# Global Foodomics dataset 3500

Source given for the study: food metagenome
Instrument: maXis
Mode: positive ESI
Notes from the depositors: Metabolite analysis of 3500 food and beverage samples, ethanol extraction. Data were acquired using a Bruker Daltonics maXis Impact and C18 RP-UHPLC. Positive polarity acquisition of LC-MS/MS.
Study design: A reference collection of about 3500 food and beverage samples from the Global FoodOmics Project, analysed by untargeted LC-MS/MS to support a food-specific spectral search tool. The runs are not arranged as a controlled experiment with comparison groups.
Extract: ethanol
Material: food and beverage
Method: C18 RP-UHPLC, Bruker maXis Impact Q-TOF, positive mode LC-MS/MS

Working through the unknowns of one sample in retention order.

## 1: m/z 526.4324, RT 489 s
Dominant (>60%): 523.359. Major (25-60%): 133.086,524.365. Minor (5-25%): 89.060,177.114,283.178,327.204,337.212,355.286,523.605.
C27H60NO8+; most likely C27H56O8 as [M+NH4]+. No structure assigned. Some main peaks are unassigned, so the spectrum may be mixed.

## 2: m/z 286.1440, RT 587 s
Dominant (>60%): 201.054 [C12H9O3+ loss of C5H11N]. Major (25-60%): 135.044 [C8H7O2+],171.044 [C11H7O2+]. Minor (5-25%): 115.052,143.050,173.059 [C11H9O2+],202.058,228.896,284.293,286.145 [C17H20NO3+ precursor].
Tentative composition C17H20NO3+. The call may need more than this one scan. Estimated probability 0.54.

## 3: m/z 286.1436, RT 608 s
Dominant (>60%): 201.055 [C12H9O3+ loss of C5H11N]. Major (25-60%): 135.045 [C8H7O2+],143.048 [C10H7O+]. Minor (5-25%): 115.055 [C9H7+],115.965,171.045 [C11H7O2+],202.062 [C12H10O3+•],210.882,228.895,286.145 [C17H20NO3+ precursor].
The ion is C17H20NO3+. Class: Benzodioxoles. This scan alone may not settle the call. Estimated probability 0.98.

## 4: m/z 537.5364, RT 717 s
Dominant (>60%): 282.279 [C18H36NO+]. Minor (5-25%): 281.294 [C18H37N2+],283.281,299.306 [C18H39N2O+],300.310. Trace (<5%): 310.312,535.323,537.538 [C34H69N2O2+ precursor].
Tentatively N-[2-(hexadecanoylamino)ethyl]hexadecanamide, CCCCCCCCCCCCCCCC(=O)NCCNC(=O)CCCCCCCCCCCCCCC or a related isomer (C34H68N2O2, [M+H]+). Class: Fatty Acyls. Estimated probability 0.68.
Candidates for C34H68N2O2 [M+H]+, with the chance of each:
- N-[2-(hexadecanoylamino)ethyl]hexadecanamide, CCCCCCCCCCCCCCCC(=O)NCCNC(=O)CCCCCCCCCCCCCCC (0.68)
- other (0.32)

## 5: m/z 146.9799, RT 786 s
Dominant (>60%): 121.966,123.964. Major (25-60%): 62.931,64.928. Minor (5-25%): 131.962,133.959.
Likely inorganic or metal-containing ion. Estimated probability 0.80.

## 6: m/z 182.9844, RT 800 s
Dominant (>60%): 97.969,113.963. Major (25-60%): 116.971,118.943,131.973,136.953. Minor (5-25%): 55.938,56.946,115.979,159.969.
Likely inorganic or metal-containing ion. Estimated probability 0.80.
